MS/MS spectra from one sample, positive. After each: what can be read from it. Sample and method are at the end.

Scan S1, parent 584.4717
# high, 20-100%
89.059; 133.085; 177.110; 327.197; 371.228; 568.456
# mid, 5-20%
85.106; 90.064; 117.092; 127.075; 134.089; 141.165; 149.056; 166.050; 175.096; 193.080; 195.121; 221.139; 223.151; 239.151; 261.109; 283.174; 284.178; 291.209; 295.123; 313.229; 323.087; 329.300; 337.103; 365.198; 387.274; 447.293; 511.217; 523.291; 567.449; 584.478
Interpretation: [M+NH4]+ of C30H62O9; a weak lead is CCCCCCCCCCCCCCOCCOCCOCCOCCOCCOCCOCCOCCO or something close to it. Elutes at 485 s.

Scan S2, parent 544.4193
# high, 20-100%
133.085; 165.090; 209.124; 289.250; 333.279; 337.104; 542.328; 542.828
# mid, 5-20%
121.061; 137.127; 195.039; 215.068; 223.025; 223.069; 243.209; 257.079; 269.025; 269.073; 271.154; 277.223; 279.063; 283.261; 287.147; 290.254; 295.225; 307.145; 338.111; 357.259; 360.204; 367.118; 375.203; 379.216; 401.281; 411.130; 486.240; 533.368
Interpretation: Best ion formula, uncertain: C30H58NO7+. Much of the strong signal is not assigned to this ion. Elutes at 500 s.

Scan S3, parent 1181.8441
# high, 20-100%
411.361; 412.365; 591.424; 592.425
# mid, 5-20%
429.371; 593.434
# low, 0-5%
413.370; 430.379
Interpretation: The ion is C70H117O14+. Much of the strong signal is not assigned to this ion. Elutes at 498 s.

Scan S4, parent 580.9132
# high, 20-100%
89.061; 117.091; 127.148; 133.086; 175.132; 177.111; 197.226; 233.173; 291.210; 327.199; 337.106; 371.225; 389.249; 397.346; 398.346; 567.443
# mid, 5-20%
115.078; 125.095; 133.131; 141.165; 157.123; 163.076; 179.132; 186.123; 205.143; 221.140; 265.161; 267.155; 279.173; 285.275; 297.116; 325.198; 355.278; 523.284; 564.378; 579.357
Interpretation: Fragments with one fitting formula: 133.086 C6H13O3+, 127.148 C9H19+, 117.091 C6H13O2+. Possible markers: 133.086 (polyethylene glycol unit). Elutes at 485 s.

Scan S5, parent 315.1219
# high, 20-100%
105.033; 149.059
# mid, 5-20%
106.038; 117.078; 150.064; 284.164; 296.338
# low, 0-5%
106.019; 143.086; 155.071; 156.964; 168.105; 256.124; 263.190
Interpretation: Tentatively Diethylene glycol dibenzoate, O=C(OCCOCCOC(=O)c1ccccc1)c1ccccc1 (C18H18O5, [M+H]+). Class: Benzene and substituted derivatives. This scan alone may not settle the call. Confidence 0.68. Elutes at 493 s.
Ranked candidates for C18H18O5 [M+H]+: Diethylene glycol dibenzoate, O=C(OCCOCCOC(=O)c1ccccc1)c1ccccc1 (0.68); not listed (0.32)
Fragment ions: 105.033 C7H5O+; 143.086 C11H11+; 149.059 C9H9O2+

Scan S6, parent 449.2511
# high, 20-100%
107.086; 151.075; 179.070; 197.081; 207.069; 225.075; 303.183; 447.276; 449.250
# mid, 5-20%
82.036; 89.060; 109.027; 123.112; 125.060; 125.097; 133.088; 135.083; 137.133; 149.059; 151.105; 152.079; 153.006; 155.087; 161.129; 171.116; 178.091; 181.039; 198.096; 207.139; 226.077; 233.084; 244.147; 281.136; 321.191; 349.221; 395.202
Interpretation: Fragments with one fitting formula: 171.116 C13H15+, 125.060 C7H9O2+, 107.086 C8H11+. Elutes at 489 s.

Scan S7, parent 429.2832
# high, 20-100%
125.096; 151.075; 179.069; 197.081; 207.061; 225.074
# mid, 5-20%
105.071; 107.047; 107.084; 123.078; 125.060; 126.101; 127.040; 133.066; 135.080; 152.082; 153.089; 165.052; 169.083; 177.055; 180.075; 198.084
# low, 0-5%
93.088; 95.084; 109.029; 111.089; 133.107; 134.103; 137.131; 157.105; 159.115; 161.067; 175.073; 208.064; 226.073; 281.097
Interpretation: Best ion formula, uncertain: C23H41O7+. Another ion of the same compound would help confirm this. Confidence 0.76. Elutes at 490 s.
Fragment ions: 105.071 C8H9+; 107.084 C8H11+; 125.060 C7H9O2+; 125.096 C8H13O+; 135.080 C9H11O+; 151.075 C9H11O2+; 177.055 C10H9O3+; 225.074 C11H13O5+

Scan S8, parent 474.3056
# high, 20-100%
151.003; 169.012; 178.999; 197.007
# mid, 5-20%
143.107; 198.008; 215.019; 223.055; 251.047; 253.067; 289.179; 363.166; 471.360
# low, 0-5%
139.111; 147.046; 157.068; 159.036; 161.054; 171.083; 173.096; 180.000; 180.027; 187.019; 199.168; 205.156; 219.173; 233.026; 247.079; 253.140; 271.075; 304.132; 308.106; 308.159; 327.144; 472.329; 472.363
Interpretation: Best ion formula, uncertain: C24H44NO8+. Confidence 0.81. Elutes at 500 s.
Fragment ions: 143.107 C8H15O2+; 169.012 C7H5O5+; 197.007 C8H5O6+

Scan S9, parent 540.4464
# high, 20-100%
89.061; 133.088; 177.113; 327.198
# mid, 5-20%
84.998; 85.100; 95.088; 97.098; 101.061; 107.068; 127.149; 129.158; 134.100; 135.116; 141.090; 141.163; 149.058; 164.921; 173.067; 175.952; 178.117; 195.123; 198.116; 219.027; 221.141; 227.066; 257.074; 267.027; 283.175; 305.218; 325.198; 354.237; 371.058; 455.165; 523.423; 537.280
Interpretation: Best ion formula, uncertain: C28H62NO8+. Class: Organooxygen compounds. Confidence 0.74. Elutes at 487 s.
Fragment ions: 135.116 C10H15+; 141.090 C8H13O2+; 141.163 C10H21+; 283.175 C12H27O7+

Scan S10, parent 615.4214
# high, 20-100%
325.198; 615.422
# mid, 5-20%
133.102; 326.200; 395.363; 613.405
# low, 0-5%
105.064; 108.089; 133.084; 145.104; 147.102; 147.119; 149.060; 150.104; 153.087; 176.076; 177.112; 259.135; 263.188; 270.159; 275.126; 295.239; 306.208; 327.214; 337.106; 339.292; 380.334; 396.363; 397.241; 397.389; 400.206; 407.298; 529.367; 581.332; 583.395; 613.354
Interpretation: Best ion formula, uncertain: C35H60NaO7+. This scan alone may not settle the call. Elutes at 485 s.

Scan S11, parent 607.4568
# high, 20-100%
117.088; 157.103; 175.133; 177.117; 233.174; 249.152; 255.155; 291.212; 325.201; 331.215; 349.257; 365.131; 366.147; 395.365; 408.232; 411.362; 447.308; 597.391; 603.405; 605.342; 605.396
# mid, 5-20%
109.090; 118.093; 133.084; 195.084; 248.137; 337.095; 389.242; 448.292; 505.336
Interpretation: Best ion formula, uncertain: C36H63O7+. This scan alone may not settle the call. Much of the strong signal is not assigned to this ion. Elutes at 496 s.

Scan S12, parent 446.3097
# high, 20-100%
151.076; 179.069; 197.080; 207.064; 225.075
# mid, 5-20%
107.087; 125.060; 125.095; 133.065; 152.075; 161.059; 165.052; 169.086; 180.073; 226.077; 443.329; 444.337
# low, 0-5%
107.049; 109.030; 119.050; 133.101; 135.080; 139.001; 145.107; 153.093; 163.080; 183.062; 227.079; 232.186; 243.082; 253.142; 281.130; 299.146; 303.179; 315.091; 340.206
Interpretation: C23H44NO7+; most likely C23H40O7 as [M+NH4]+. No structure assigned. Confidence 0.81. Elutes at 492 s.
Fragment ions: 107.049 C7H7O+; 125.060 C7H9O2+; 125.095 C8H13O+; 133.065 C9H9O+; 133.101 C10H13+; 151.076 C9H11O2+; 161.059 C10H9O2+; 169.086 C9H13O3+; 179.069 C10H11O3+; 197.080 C10H13O4+; 207.064 C11H11O4+; 225.075 C11H13O5+

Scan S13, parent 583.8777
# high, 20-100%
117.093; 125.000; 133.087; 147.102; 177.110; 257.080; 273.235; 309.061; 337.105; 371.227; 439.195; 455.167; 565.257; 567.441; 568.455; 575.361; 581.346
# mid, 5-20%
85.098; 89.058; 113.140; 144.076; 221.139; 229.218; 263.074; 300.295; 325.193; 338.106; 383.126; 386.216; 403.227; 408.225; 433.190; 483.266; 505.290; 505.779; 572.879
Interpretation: Fragments with one fitting formula: 147.102 C7H15O3+, 144.076 C5H10N3O2+. Elutes at 496 s.

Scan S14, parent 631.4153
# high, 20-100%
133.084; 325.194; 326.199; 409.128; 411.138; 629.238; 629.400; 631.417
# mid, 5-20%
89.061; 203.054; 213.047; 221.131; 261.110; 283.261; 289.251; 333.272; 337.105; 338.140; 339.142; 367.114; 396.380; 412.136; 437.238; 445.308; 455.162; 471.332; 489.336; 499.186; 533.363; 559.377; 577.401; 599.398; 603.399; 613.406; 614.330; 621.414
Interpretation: Best ion formula, uncertain: C35H60NaO8+. Another ion of the same compound would help confirm this. Elutes at 494 s.

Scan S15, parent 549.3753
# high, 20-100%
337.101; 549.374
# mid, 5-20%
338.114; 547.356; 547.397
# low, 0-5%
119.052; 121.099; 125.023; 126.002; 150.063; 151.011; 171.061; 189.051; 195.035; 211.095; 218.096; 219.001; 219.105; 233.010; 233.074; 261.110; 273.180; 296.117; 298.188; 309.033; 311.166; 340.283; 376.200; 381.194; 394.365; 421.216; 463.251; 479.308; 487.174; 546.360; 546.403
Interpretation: Best ion formula, uncertain: C30H54NaO7+. Another ion of the same compound would help confirm this. Elutes at 500 s.

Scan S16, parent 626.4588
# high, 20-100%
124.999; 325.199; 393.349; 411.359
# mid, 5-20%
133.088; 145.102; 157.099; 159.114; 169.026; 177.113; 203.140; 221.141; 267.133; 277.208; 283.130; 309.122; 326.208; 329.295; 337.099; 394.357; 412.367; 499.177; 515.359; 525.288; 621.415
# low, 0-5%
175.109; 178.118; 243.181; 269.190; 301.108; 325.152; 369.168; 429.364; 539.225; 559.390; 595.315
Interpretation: Best ion formula, uncertain: C35H64NO8+. This scan alone may not settle the call. Elutes at 497 s.

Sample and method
Source: Homo sapiens
Acquired on: maXis
Study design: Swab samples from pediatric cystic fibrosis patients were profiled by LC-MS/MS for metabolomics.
Method: maXis LC-MS/MS
Clinical group: pediatric cystic fibrosis
Data set: Pediatric CF samples
Repository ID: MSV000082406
